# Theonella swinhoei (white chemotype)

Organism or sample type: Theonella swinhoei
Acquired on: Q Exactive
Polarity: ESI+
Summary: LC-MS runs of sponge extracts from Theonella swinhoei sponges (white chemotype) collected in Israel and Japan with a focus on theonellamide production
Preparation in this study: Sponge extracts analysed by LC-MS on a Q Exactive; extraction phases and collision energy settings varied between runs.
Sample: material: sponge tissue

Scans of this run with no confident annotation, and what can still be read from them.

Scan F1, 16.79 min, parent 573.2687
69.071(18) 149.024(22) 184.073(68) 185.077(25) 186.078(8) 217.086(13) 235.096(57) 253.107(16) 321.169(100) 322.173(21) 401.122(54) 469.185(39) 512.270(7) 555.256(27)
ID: No confident formula. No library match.

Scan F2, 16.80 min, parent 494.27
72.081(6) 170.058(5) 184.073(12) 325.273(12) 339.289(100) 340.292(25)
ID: Low-mass fragments fit 72.081 C4H10N+. No confident formula. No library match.

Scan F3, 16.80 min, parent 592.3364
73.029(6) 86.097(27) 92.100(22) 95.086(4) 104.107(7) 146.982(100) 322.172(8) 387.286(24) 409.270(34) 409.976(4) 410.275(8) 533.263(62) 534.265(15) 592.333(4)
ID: Low-mass fragments fit 104.107 C5H14NO+, 86.097 C5H12N+, 73.029 C3H5O2+. Often a marker: 86.097 (leucine or isoleucine immonium); isomers are possible. No confident formula. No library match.
